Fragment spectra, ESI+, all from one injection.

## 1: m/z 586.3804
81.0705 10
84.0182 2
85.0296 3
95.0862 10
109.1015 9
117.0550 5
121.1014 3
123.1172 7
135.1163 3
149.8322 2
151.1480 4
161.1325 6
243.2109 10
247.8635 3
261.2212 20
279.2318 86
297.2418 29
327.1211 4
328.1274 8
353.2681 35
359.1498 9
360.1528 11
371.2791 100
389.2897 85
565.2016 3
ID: Low-mass fragments fit 161.1325 C12H17+, 123.1172 C9H15+, 117.0550 C5H9O3+, 109.1015 C8H13+, 95.0862 C7H11+, 81.0705 C6H9+. Retention 5.1 min.

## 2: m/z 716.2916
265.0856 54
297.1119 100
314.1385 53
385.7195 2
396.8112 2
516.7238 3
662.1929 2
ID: Tentative formulas, best first: C36H46NO14+, score 0.46. Retention 3.8 min.

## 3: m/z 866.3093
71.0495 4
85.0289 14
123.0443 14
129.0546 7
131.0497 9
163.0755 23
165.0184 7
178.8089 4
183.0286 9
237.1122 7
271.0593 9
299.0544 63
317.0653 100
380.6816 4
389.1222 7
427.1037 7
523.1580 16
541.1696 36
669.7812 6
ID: Best ion formula, uncertain: C40H52NO20+. This ion alone may not settle the call. Retention 4.9 min.
Peak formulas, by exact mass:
- 71.0495 C4H7O+
- 85.0289 C4H5O2+
- 123.0443 C7H7O2+
- 129.0546 C6H9O3+
- 131.0497 C9H7O+
- 163.0755 C10H11O2+
- 165.0184 C8H5O4+
- 183.0286 C8H7O5+
- 237.1122 C13H17O4+
- 271.0593 C15H11O5+
- 299.0544 C16H11O6+
- 317.0653 C16H13O7+
- 389.1222 C20H21O8+
- 427.1037 C22H19O9+
- 541.1696 C28H29O11+

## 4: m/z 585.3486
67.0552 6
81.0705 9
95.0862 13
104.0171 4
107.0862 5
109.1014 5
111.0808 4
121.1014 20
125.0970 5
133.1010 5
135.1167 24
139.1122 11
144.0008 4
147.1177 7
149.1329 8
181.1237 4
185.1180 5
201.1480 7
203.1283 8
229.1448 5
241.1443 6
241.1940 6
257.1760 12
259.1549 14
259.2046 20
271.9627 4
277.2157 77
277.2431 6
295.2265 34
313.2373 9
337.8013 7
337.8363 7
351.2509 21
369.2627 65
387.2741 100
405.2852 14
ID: Neutral losses: C6H12O6 to 405.2852. Low-mass fragments fit 149.1329 C11H17+, 139.1122 C9H15O+, 135.1167 C10H15+, 121.1014 C9H13+, 109.1014 C8H13+, 107.0862 C8H11+, 95.0862 C7H11+, 81.0705 C6H9+. Retention 4.5 min.

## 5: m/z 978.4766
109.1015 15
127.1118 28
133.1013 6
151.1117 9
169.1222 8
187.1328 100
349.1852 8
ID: Low-mass fragments fit 169.1222 C10H17O2+, 151.1117 C10H15O+, 133.1013 C10H13+, 127.1118 C8H15O+, 109.1015 C8H13+. Retention 5.2 min.

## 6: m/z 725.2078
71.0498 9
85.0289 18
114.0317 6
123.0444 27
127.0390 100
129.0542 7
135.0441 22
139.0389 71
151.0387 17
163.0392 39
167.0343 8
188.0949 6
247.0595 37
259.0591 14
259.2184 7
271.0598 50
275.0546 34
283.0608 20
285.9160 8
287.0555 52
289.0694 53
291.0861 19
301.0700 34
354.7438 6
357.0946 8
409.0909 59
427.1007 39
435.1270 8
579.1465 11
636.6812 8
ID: Tentatively CC1OC(OC2Cc3c(O)cc(O)c(C4c5c(O)cc(O)cc5OC(c5ccc(O)c(O)c5)C4O)c3OC2c2ccc(O)c(O)c2)C(O)C(O)C1O or a related isomer (C36H36O16, [M+H]+). Retention 2.0 min.
Peak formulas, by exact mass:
- 71.0498 C4H7O+
- 85.0289 C4H5O2+
- 123.0444 C7H7O2+
- 127.0390 C6H7O3+
- 129.0542 C6H9O3+
- 135.0441 C8H7O2+
- 139.0389 C7H7O3+
- 151.0387 C8H7O3+
- 163.0392 C9H7O3+
- 167.0343 C8H7O4+
- 247.0595 C13H11O5+
- 271.0598 C15H11O5+
- 275.0546 C14H11O6+
- 283.0608 C16H11O5+
- 287.0555 C15H11O6+
- 291.0861 C15H15O6+
- 301.0700 C16H13O6+
- 409.0909 C22H17O8+

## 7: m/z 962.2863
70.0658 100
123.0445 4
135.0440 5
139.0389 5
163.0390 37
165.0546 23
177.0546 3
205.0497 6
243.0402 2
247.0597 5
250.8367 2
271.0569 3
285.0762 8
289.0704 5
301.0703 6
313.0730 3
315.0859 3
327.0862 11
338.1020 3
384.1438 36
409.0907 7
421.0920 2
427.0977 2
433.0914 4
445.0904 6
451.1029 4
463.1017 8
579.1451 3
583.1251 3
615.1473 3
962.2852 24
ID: Low-mass fragments fit 139.0389 C7H7O3+, 70.0658 C4H8N+. Often a marker: 70.0658 (proline immonium); isomers are possible. Retention 2.0 min.

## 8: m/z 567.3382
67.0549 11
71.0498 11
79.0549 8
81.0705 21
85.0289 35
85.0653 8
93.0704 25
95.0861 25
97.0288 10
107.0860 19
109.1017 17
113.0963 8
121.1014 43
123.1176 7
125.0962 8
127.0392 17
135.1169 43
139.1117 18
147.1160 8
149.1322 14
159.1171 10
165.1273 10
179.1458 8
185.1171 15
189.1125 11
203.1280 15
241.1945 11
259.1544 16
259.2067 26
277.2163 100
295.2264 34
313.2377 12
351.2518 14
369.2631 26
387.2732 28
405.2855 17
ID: Neutral losses: C6H10O5 to 405.2855, C6H12O6 to 387.2732. Tentative formulas, best first: C27H51O12+, score 0.84. Top candidate: [M+H]+ of C27H50O12. Under C27H51O12+: peaks explained: 405.2855 C21H41O7+, 387.2732 C21H39O6+, 369.2631 C21H37O5+, 313.2377 C18H33O4+, 295.2264 C18H31O3+, 277.2163 C18H29O2+, 259.2067 C18H27O+, 259.1544 C13H23O5+, 241.1945 C18H25+, 203.1280 C10H19O4+, 189.1125 C9H17O4+, 185.1171 C10H17O3+, 165.1273 C11H17O+, 159.1171 C12H15+, 149.1322 C11H17+, 147.1160 C11H15+, 139.1117 C9H15O+, 135.1169 C10H15+, 127.0392 C6H7O3+, 125.0962 C8H13O+, 123.1176 C9H15+, 121.1014 C9H13+, 113.0963 C7H13O+, 109.1017 C8H13+, 107.0860 C8H11+, 97.0288 C5H5O2+, 95.0861 C7H11+, 93.0704 C7H9+, 85.0653 C5H9O+, 85.0289 C4H5O2+, 81.0705 C6H9+, 79.0549 C6H7+, 71.0498 C4H7O+, 67.0549 C5H7+. Retention 4.5 min.

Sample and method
Species: Camellia japonica
Mass spectrometer: Orbitrap Fusion
Sample: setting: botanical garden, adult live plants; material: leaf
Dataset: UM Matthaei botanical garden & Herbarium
Keywords: Plant peptides
